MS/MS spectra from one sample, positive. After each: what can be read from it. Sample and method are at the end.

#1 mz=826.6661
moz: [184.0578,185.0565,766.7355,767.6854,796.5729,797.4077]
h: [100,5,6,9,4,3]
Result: Best ion formula, uncertain: C48H93NO7P+. A better scan would help confirm this. Observed at 23.1 min.

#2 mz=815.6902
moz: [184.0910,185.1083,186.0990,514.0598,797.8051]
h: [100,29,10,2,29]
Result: Best ion formula, uncertain: C47H94N2O6P+. What was isolated is the M+2 isotope of that ion. Observed at 23.3 min.

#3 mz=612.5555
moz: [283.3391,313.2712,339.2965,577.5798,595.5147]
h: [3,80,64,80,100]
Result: Best ion formula, uncertain: C37H74NO5+. Observed at 23.3 min.

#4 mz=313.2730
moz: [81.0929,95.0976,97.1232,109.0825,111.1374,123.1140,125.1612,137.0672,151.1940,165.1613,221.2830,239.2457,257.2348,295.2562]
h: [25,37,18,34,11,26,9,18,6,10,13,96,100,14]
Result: Ion formula C19H37O3+; adduct and structure open. A better scan would help confirm this. Observed at 23.3 min.

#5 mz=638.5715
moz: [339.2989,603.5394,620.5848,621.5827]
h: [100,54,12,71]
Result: Ion formula C39H76NO5+; adduct and structure open. A better scan would help confirm this. Some main peaks are unassigned, so the spectrum may be mixed. Observed at 23.4 min.

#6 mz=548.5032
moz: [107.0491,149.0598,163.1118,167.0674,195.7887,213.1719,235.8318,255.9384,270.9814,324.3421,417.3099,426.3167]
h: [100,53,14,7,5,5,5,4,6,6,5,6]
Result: Likely Irganox 1076, CCCCCCCCCCCCCCCCCCOC(=O)CCc1cc(C(C)(C)C)c(O)c(C(C)(C)C)c1 or a close isomer (C35H62O3, [M+NH4]+). Class: Fatty Acyls. Estimated probability 0.79. Observed at 23.5 min.
Candidates for C35H62O3 [M+NH4]+, with the chance of each: 0.79 Irganox 1076, CCCCCCCCCCCCCCCCCCOC(=O)CCc1cc(C(C)(C)C)c(O)c(C(C)(C)C)c1; 0.21 other
Fragment ions: 107.0491 C7H7O+; 149.0598 C9H9O2+; 163.1118 C11H15O+

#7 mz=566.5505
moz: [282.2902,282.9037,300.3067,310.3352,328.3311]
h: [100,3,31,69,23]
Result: Ion formula C36H72NO3+; adduct and structure open. A better scan would help confirm this. Observed at 23.5 min.

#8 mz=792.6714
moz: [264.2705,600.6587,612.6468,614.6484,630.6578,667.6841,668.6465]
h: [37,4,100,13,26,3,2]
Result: C48H90NO7+; most likely C48H91NO8 as [M+H-H2O]+. No structure assigned. Estimated probability 0.81. Observed at 23.5 min.
Fragment ions: 612.6468 C43H82N+; 630.6578 C43H84NO+

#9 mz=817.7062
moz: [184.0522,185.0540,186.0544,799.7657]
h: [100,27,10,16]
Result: A weak lead: SM 42:1;O2, C47H95N2O6P, [M+H]+. What was isolated is the M+2 isotope of that ion. Estimated probability 0.61. Observed at 23.6 min.

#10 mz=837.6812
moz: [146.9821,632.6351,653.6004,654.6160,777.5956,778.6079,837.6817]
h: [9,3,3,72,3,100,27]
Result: Probably SM 42:1;O2, C47H95N2O6P, as [M+Na]+. Estimated probability 0.87. Observed at 23.6 min.
Fragment ions: 146.9821 C2H5NaO4P+; 778.6079 C44H86NNaO6P+ loss of C3H9N; 837.6817 C47H95N2NaO6P+ precursor

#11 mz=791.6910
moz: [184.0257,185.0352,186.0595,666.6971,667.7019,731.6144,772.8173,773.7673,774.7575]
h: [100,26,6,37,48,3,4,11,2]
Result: Best ion formula, uncertain: C45H94N2O6P+. What was isolated is the M+2 isotope of that ion. Observed at 23.7 min.

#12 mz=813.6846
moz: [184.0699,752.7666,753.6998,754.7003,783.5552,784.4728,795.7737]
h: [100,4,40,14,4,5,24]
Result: Best ion formula, uncertain: C47H94N2O6P+. Observed at 23.7 min.

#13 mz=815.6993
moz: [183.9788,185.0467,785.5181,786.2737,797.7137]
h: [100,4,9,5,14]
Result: Best ion formula, uncertain: C47H96N2O6P+. Observed at 23.7 min.

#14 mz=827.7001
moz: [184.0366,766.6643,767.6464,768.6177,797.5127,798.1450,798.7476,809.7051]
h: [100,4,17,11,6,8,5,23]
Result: A weak lead: SM 43:2;O2, C48H95N2O6P, [M+H]+. Estimated probability 0.51. Observed at 23.8 min.
Fragment ions: 184.0366 C4H11NO5P+; 767.6464 C45H88N2O5P+ loss of C3H8O

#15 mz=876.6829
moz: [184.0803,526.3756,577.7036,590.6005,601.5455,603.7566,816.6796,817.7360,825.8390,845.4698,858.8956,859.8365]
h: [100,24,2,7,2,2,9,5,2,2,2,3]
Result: Best ion formula, uncertain: C50H96NNaO7P+. Another ion of the same compound would help confirm this. Observed at 23.8 min.

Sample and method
MS platform: LTQ Velos ETD
Sample: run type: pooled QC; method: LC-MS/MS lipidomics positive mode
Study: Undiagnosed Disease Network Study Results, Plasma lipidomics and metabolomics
